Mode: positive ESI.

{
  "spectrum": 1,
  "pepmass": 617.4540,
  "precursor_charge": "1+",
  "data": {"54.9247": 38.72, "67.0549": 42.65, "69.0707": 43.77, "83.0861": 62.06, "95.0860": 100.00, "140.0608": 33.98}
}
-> Tentative composition C34H66O7P+. Estimated probability 0.61. Eluted at 1284 s.
Fragment ions: m/z 67.0549 C5H7+; m/z 69.0707 C5H9+; m/z 83.0861 C6H11+; m/z 95.0860 C7H11+

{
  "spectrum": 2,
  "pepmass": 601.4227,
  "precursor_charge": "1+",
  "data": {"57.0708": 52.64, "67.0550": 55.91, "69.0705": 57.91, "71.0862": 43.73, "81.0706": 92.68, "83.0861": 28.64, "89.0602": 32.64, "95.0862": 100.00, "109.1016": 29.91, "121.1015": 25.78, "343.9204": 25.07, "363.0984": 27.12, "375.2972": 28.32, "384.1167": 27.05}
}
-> Small ions: 121.1015 C9H13+, 109.1016 C8H13+, 95.0862 C7H11+, 89.0602 C4H9O2+, 83.0861 C6H11+, 81.0706 C6H9+, 71.0862 C5H11+, 69.0705 C5H9+. Often a marker: 89.0602 (polyethylene glycol unit); isomers are possible. Ranked ion formulas (unconfirmed): C33H62O7P+ (score 0.49, explains 58%). Eluted at 1279 s.

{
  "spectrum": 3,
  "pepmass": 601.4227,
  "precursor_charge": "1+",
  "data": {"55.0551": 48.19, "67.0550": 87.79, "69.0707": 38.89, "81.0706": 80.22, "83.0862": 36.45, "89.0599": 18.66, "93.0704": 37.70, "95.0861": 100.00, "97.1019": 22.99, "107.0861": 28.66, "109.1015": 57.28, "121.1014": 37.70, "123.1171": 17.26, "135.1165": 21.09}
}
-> Small ions: 123.1171 C9H15+, 121.1014 C9H13+, 109.1015 C8H13+, 107.0861 C8H11+, 97.1019 C7H13+, 95.0861 C7H11+, 93.0704 C7H9+, 89.0599 C4H9O2+, 83.0862 C6H11+, 81.0706 C6H9+. Often a marker: 89.0599 (polyethylene glycol unit); isomers are possible. Eluted at 1270 s.

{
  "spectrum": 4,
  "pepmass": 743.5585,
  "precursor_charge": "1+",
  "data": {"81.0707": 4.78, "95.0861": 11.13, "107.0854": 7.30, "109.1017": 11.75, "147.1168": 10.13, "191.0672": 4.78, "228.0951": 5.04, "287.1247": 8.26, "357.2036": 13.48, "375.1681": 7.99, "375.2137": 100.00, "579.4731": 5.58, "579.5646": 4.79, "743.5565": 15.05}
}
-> Small ions: 109.1017 C8H13+, 95.0861 C7H11+. Eluted at 1267 s.

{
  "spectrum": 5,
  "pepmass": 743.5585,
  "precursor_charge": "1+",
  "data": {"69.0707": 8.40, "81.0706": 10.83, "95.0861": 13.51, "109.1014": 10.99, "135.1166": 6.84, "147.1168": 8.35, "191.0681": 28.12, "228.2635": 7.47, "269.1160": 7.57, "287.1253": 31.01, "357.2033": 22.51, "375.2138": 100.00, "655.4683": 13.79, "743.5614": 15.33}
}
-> Tentative composition C47H76NaO5+. Eluted at 1272 s.

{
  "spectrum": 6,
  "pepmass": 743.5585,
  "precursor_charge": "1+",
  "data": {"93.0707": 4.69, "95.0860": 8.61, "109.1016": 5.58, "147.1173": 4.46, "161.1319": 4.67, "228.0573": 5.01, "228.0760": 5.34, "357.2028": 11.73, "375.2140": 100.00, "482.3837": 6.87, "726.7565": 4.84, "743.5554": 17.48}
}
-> Small ions: 109.1016 C8H13+, 95.0860 C7H11+. Eluted at 1263 s.

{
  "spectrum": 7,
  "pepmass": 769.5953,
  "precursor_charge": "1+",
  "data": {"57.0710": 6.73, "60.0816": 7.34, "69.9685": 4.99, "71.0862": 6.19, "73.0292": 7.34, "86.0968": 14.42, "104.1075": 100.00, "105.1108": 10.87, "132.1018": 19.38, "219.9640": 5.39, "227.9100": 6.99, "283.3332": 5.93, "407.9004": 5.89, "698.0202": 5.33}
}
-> Small ions: 104.1075 C5H14NO+, 86.0968 C5H12N+, 73.0292 C3H5O2+, 71.0862 C5H11+. Often a marker: 104.1075 (choline); isomers are possible. Eluted at 1251 s.

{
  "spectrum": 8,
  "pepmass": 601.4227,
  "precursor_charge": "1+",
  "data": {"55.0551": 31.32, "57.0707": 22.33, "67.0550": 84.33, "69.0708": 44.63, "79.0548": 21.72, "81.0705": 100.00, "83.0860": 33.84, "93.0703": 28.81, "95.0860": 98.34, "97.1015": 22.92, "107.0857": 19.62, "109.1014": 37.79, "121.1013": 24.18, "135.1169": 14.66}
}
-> Small ions: 121.1013 C9H13+, 109.1014 C8H13+, 107.0857 C8H11+, 97.1015 C7H13+, 95.0860 C7H11+, 93.0703 C7H9+, 83.0860 C6H11+, 81.0705 C6H9+, 79.0548 C6H7+. Eluted at 1265 s.

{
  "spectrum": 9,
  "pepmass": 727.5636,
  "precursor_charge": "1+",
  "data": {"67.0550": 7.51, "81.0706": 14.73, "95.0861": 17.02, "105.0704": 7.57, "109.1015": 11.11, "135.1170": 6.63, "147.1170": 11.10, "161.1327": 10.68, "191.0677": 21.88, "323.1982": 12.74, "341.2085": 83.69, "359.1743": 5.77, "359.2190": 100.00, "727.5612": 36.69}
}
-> Tentative composition C47H76NaO4+. Eluted at 1285 s.

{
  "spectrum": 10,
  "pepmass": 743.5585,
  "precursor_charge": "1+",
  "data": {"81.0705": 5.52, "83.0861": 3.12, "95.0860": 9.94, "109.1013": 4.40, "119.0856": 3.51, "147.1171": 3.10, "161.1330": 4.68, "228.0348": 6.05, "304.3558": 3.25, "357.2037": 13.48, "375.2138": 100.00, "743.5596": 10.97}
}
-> Small ions: 95.0860 C7H11+, 81.0705 C6H9+. Eluted at 1254 s.

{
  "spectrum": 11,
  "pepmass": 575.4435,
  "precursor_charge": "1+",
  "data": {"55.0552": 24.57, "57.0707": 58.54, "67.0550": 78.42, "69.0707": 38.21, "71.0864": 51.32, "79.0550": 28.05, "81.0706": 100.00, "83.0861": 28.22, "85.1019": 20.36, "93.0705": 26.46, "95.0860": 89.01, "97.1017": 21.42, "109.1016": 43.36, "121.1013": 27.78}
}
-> Small ions: 121.1013 C9H13+, 109.1016 C8H13+, 97.1017 C7H13+, 95.0860 C7H11+, 93.0705 C7H9+, 85.1019 C6H13+, 83.0861 C6H11+, 81.0706 C6H9+. Eluted at 1265 s.

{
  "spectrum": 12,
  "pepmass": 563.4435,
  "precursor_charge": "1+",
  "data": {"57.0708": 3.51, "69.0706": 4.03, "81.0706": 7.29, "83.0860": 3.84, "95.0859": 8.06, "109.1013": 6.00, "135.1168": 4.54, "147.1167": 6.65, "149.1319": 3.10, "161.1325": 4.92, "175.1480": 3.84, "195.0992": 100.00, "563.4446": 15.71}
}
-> Tentative composition C36H60NaO3+. Likely class: Steroids and steroid derivatives. Estimated probability 0.61. Eluted at 1269 s.
Candidates for C36H60O3 [M+Na]+, with the chance of each: 34% CC(C)CCCC(C)C1CCC2C3CC=C4CC(OC(=O)CCCCCCCC=O)CCC4(C)C3CCC12C; 7% CC(=O)CCCCCCC(=O)OC1CCC2(C)C(=CCC3C2CCC2(C)C(C(C)CCCC(C)C)CCC32)C1; 59% not listed
Fragment ions: m/z 69.0706 C5H9+; m/z 81.0706 C6H9+; m/z 95.0859 C7H11+; m/z 109.1013 C8H13+; m/z 135.1168 C10H15+; m/z 147.1167 C11H15+; m/z 161.1325 C12H17+; m/z 195.0992 C9H16NaO3+; m/z 563.4446 precursor

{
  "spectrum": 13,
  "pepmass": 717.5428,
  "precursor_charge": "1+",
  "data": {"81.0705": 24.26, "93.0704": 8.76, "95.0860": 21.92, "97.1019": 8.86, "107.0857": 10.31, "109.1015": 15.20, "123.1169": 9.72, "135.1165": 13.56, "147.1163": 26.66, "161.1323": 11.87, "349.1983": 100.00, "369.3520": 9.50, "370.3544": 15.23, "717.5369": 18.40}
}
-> Small ions: 123.1169 C9H15+, 109.1015 C8H13+, 107.0857 C8H11+, 97.1019 C7H13+, 95.0860 C7H11+, 93.0704 C7H9+, 81.0705 C6H9+. Eluted at 1262 s.

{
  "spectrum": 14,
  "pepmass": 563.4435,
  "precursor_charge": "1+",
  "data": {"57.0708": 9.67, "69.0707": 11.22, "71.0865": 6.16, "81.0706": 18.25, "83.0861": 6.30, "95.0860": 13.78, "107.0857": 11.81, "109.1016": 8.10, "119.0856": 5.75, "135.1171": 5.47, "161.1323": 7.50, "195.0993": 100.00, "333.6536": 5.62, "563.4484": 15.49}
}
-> Tentative composition C36H60NaO3+. Estimated probability 0.61. Eluted at 1273 s.
Candidates for C36H60O3 [M+Na]+, with the chance of each: 34% CC(C)CCCC(C)C1CCC2C3CC=C4CC(OC(=O)CCCCCCCC=O)CCC4(C)C3CCC12C; 7% CC(=O)CCCCCCC(=O)OC1CCC2(C)C(=CCC3C2CCC2(C)C(C(C)CCCC(C)C)CCC32)C1; 59% not listed
Fragment ions: m/z 57.0708 C4H9+; m/z 69.0707 C5H9+; m/z 71.0865 C5H11+; m/z 81.0706 C6H9+; m/z 83.0861 C6H11+; m/z 95.0860 C7H11+; m/z 107.0857 C8H11+; m/z 109.1016 C8H13+; m/z 119.0856 C9H11+; m/z 135.1171 C10H15+; m/z 161.1323 C12H17+; m/z 195.0993 C9H16NaO3+; m/z 563.4484 precursor

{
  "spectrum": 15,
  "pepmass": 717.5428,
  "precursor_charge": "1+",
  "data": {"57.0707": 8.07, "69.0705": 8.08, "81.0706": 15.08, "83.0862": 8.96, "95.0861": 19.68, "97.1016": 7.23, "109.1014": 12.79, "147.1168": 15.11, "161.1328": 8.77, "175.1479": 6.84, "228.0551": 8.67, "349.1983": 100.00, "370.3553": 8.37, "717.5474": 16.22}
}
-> Small ions: 161.1328 C12H17+, 109.1014 C8H13+, 97.1016 C7H13+, 95.0861 C7H11+, 83.0862 C6H11+, 81.0706 C6H9+, 69.0705 C5H9+. Eluted at 1280 s.

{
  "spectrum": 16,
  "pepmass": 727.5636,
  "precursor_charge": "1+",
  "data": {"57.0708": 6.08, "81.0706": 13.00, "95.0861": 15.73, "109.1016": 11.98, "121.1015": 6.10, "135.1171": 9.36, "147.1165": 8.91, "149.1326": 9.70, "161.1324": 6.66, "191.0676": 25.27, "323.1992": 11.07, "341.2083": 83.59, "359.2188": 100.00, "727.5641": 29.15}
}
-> Tentative composition C47H76NaO4+. Eluted at 1280 s.

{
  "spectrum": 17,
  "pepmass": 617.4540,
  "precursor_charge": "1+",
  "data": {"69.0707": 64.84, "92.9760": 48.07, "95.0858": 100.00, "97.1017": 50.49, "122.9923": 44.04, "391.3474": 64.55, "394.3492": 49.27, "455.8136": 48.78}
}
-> A weak lead: PA 31:0, C34H67O8P, [M+H-H2O]+. Eluted at 1265 s.

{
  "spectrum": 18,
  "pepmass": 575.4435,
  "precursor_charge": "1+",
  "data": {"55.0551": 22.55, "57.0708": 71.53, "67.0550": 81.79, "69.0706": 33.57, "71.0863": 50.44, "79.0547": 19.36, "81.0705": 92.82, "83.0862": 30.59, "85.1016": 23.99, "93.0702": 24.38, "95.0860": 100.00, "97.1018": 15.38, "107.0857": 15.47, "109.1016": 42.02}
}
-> Small ions: 109.1016 C8H13+, 107.0857 C8H11+, 97.1018 C7H13+, 95.0860 C7H11+, 93.0702 C7H9+, 85.1016 C6H13+, 83.0862 C6H11+, 81.0705 C6H9+, 79.0547 C6H7+, 71.0863 C5H11+, 69.0706 C5H9+. Eluted at 1260 s.

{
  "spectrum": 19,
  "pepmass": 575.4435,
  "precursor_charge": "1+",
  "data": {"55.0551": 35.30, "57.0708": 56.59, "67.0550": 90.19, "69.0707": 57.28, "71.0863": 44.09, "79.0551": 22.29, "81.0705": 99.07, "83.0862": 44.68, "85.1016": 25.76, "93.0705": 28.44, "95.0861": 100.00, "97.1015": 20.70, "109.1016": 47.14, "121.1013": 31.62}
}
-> Small ions: 121.1013 C9H13+, 109.1016 C8H13+, 97.1015 C7H13+, 95.0861 C7H11+, 93.0705 C7H9+, 85.1016 C6H13+, 83.0862 C6H11+, 81.0705 C6H9+, 71.0863 C5H11+. Eluted at 1256 s.

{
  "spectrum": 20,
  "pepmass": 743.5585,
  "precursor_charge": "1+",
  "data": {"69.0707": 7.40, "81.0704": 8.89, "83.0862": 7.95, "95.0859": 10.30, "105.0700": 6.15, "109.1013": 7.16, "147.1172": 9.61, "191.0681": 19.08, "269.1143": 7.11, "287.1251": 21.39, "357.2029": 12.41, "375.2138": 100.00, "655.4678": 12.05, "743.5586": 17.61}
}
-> Tentative composition C47H76NaO5+. Eluted at 1281 s.

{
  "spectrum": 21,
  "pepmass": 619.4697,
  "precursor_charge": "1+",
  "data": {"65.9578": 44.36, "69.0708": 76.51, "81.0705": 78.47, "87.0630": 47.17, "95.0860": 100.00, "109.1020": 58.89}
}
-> A weak lead: PA O-31:1, C34H67O7P, [M+H]+. A better scan would help confirm this. Estimated probability 0.69. Eluted at 1257 s.
Fragment ions: m/z 69.0708 C5H9+; m/z 81.0705 C6H9+; m/z 95.0860 C7H11+; m/z 109.1020 C8H13+

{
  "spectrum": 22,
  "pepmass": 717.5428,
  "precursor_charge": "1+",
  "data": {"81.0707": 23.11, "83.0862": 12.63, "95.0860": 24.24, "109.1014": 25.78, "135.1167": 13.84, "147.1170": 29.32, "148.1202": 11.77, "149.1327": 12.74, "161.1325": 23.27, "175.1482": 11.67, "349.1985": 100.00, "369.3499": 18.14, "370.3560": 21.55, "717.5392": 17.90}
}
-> Small ions: 149.1327 C11H17+, 147.1170 C11H15+, 109.1014 C8H13+, 95.0860 C7H11+, 83.0862 C6H11+. Eluted at 1271 s.

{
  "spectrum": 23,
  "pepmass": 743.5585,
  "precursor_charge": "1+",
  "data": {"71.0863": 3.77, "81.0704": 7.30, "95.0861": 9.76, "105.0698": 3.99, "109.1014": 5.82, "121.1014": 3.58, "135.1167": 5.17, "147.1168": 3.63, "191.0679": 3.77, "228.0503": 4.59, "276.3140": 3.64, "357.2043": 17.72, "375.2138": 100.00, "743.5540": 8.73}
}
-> Small ions: 109.1014 C8H13+, 95.0861 C7H11+, 81.0704 C6H9+. Eluted at 1258 s.

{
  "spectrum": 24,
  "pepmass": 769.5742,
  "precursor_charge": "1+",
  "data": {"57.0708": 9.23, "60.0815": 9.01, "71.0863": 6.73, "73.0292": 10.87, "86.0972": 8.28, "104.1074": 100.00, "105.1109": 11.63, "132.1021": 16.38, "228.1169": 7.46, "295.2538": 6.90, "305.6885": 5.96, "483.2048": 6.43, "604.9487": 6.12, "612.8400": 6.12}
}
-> Small ions: 132.1021 C6H14NO2+, 104.1074 C5H14NO+, 86.0972 C5H12N+, 71.0863 C5H11+. Often a marker: 104.1074 (choline); isomers are possible. Eluted at 1255 s.

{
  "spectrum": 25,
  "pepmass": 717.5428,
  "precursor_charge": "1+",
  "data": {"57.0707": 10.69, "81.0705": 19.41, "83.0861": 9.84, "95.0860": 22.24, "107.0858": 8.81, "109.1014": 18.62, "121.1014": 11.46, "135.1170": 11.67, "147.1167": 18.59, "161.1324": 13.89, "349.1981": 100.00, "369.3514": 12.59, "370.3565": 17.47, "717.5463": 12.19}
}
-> Small ions: 135.1170 C10H15+, 121.1014 C9H13+, 109.1014 C8H13+, 107.0858 C8H11+, 95.0860 C7H11+, 83.0861 C6H11+, 81.0705 C6H9+. Ranked ion formulas (unconfirmed): C39H77N2O7S+ (score 0.11, explains 69%). Eluted at 1266 s.

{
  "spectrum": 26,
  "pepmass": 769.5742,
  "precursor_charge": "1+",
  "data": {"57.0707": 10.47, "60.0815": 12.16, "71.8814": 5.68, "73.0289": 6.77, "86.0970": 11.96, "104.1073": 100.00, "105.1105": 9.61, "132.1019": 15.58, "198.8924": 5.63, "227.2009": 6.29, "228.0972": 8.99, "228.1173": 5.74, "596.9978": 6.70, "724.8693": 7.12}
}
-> Small ions: 104.1073 C5H14NO+, 86.0970 C5H12N+, 73.0289 C3H5O2+, 60.0815 C3H10N+. Often a marker: 104.1073 (choline); isomers are possible. Eluted at 1250 s.

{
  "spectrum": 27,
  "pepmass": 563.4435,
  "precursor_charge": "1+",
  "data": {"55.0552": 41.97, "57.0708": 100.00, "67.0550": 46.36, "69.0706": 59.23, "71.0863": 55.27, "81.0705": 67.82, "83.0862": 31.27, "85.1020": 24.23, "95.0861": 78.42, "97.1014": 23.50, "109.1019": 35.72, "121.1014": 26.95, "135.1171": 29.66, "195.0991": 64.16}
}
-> C36H60NaO3+; most likely C36H60O3 as [M+Na]+. No structure assigned. Likely class: Steroids and steroid derivatives. A better scan would help confirm this. Estimated probability 0.72. Eluted at 1283 s.
Candidates for C36H60O3 [M+Na]+, with the chance of each: 12% CC(=O)CCCCCCC(=O)OC1CCC2(C)C(=CCC3C2CCC2(C)C(C(C)CCCC(C)C)CCC32)C1; 11% CC(C)CCCC(C)C1CCC2C3CC=C4CC(OC(=O)CCCCCCCC=O)CCC4(C)C3CCC12C; 77% not listed
Fragment ions: m/z 55.0552 C4H7+; m/z 57.0708 C4H9+; m/z 67.0550 C5H7+; m/z 69.0706 C5H9+; m/z 71.0863 C5H11+; m/z 81.0705 C6H9+; m/z 83.0862 C6H11+; m/z 85.1020 C6H13+; m/z 95.0861 C7H11+; m/z 97.1014 C7H13+; m/z 109.1019 C8H13+; m/z 121.1014 C9H13+; m/z 135.1171 C10H15+; m/z 195.0991 C9H16NaO3+

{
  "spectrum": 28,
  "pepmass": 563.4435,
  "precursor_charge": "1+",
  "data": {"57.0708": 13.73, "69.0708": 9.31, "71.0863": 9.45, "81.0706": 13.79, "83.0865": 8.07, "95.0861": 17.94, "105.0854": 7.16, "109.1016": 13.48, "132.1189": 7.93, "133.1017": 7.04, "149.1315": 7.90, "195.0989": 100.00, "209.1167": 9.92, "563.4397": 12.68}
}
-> Tentative composition C36H60NaO3+. Eluted at 1251 s.

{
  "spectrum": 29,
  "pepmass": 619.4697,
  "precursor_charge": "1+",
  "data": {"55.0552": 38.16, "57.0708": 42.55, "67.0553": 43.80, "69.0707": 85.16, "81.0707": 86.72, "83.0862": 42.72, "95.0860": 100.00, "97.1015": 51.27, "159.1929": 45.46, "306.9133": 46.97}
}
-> A weak lead: PA O-31:1, C34H67O7P, [M+H]+. A better scan would help confirm this. Estimated probability 0.68. Eluted at 1266 s.
Fragment ions: m/z 55.0552 C4H7+; m/z 57.0708 C4H9+; m/z 67.0553 C5H7+; m/z 69.0707 C5H9+; m/z 81.0707 C6H9+; m/z 83.0862 C6H11+; m/z 95.0860 C7H11+; m/z 97.1015 C7H13+

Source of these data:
Organism: Homo sapiens
Mass spectrometer: Q Exactive Plus
Study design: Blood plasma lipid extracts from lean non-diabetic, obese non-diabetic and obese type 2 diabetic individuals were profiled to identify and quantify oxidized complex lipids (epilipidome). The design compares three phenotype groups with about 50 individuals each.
Extract: MTBE/methanol
Clinical group: lean, no diabetes
Material: blood plasma
Dataset: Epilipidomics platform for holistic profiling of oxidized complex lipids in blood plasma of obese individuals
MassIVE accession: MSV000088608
